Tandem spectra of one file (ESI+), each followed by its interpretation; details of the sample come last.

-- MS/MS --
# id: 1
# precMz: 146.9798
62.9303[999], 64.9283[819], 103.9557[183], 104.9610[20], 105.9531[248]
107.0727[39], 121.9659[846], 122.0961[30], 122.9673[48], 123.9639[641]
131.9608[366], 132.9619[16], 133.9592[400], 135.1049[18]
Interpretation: Reads as inorganic or metal-containing ion. RT 12.1 min.

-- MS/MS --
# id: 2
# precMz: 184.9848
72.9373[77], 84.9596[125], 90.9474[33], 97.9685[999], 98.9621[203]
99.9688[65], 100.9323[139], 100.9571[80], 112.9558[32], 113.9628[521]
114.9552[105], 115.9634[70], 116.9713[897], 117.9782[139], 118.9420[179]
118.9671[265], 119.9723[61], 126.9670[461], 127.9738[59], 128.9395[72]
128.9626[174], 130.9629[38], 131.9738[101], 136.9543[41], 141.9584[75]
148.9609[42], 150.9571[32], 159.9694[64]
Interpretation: Reads as inorganic or metal-containing ion. RT 12.3 min.

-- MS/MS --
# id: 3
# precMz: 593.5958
90.9771[68], 158.9638[47], 218.9190[68], 309.3235[291] [C20H41N2+], 310.3096[999] [C20H40NO+]
311.3150[286], 312.3178[44], 327.3336[391], 328.3461[61], 591.3548[44]
593.5918[82] [C38H77N2O2+ (precursor)]
Interpretation: Ion formula probably C38H77N2O2+. The call may need more than this one scan. RT 11.9 min.
Chance of each structure for C38H76N2O2 [M+H]+: CCCCCCCCCCCCCCCCCC(=O)NCCNC(=O)CCCCCCCCCCCCCCCCC 0.45; N-(2-aminoethyl)-N-octadecanoyloctadecanamide, CCCCCCCCCCCCCCCCCC(=O)N(CCN)C(=O)CCCCCCCCCCCCCCCCC 0.03; none of these 0.52

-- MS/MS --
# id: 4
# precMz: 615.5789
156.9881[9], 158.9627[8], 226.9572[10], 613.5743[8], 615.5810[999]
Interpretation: Reads as inorganic or metal-containing ion. This scan alone may not settle the call. RT 11.9 min.

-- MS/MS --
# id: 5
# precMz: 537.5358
64.9779[49], 80.9469[59], 107.9662[42], 268.9988[42], 281.2911[61]
282.2789[999] [C18H36NO+], 283.2818[231], 299.3059[88] [C18H39N2O+], 318.7934[53], 349.1975[43]
354.8198[46], 363.7960[88], 371.1658[46], 381.8026[79], 408.7904[130]
426.7960[64], 453.7842[53], 489.8065[41]
Interpretation: [M+H]+ of C34H68N2O2; a weak lead is N-[2-(hexadecanoylamino)ethyl]hexadecanamide, CCCCCCCCCCCCCCCC(=O)NCCNC(=O)CCCCCCCCCCCCCCC or something close to it. Class: Fatty Acyls. RT 12.1 min.
Chance of each structure for C34H68N2O2 [M+H]+: N-[2-(hexadecanoylamino)ethyl]hexadecanamide, CCCCCCCCCCCCCCCC(=O)NCCNC(=O)CCCCCCCCCCCCCCC 0.63; none of these 0.37

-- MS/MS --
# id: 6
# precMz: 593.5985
90.9764[48], 123.0412[24], 175.0299[24], 206.8928[33], 309.3260[235] [C20H41N2+]
310.3112[999] [C20H40NO+], 311.3147[196], 312.3209[25], 327.3341[330] [C20H43N2O+], 328.3403[47]
591.4249[35], 593.6033[73]
Interpretation: Likely CCCCCCCCCCCCCCCCCC(=O)NCCNC(=O)CCCCCCCCCCCCCCCCC or a close isomer (C38H76N2O2, [M+H]+). Class: Fatty Acyls. RT 12.0 min.
Chance of each structure for C38H76N2O2 [M+H]+: CCCCCCCCCCCCCCCCCC(=O)NCCNC(=O)CCCCCCCCCCCCCCCCC 0.75; none of these 0.25

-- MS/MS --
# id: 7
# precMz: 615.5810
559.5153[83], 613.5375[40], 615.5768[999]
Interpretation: Reads as inorganic or metal-containing ion. This scan alone may not settle the call. RT 11.9 min.

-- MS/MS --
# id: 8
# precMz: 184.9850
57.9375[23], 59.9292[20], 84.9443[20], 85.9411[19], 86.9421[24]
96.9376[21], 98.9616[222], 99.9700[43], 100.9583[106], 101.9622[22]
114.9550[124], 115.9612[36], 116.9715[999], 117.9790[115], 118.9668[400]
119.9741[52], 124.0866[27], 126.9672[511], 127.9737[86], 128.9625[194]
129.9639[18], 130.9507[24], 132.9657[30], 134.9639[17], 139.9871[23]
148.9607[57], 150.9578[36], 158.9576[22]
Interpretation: Reads as inorganic or metal-containing ion. RT 12.2 min.

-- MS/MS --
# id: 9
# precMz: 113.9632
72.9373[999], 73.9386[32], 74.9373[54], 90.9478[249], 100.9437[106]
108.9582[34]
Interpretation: Reads as inorganic or metal-containing ion. RT 12.3 min.

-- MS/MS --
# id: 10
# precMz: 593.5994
80.9472[19], 190.9690[14], 282.2798[24], 309.3259[280] [C20H41N2+], 310.3098[999] [C20H40NO+]
311.3124[266], 312.3160[22], 327.3380[284] [C20H43N2O+], 328.3411[85], 338.3388[35]
593.5995[60] [C38H77N2O2+ (precursor)]
Interpretation: Likely CCCCCCCCCCCCCCCCCC(=O)NCCNC(=O)CCCCCCCCCCCCCCCCC or a close isomer (C38H76N2O2, [M+H]+). Class: Fatty Acyls. RT 12.0 min.
Chance of each structure for C38H76N2O2 [M+H]+: CCCCCCCCCCCCCCCCCC(=O)NCCNC(=O)CCCCCCCCCCCCCCCCC 0.75; none of these 0.25

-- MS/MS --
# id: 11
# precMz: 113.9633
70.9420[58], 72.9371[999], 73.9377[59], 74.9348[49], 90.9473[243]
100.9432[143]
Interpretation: Reads as inorganic or metal-containing ion. RT 12.3 min.

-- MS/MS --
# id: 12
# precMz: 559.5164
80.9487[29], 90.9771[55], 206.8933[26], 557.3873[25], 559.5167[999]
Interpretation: Reads as inorganic or metal-containing ion. This scan alone may not settle the call. RT 12.0 min.

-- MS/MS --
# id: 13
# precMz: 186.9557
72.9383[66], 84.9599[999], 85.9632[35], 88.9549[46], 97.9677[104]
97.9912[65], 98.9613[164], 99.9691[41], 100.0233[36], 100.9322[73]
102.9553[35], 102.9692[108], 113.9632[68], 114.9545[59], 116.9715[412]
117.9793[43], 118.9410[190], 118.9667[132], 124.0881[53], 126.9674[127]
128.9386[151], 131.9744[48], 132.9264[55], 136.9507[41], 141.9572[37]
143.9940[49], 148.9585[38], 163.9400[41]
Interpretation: Reads as inorganic or metal-containing ion. RT 12.4 min.

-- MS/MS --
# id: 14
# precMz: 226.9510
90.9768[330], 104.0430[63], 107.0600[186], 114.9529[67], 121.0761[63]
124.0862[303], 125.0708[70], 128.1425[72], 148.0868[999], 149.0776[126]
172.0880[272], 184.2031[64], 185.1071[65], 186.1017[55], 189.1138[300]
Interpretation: Reads as inorganic or metal-containing ion. This scan alone may not settle the call. RT 12.2 min.

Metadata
Organism or sample type: Acinonyx jubatus
Mass spectrometer: maXis
Study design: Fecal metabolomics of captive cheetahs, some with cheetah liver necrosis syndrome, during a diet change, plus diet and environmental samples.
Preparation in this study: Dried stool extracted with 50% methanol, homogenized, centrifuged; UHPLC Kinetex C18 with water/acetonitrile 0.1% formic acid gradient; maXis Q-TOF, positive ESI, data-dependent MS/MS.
Health: healthy
Treatment: pre-transition diet
Material: feces
Study: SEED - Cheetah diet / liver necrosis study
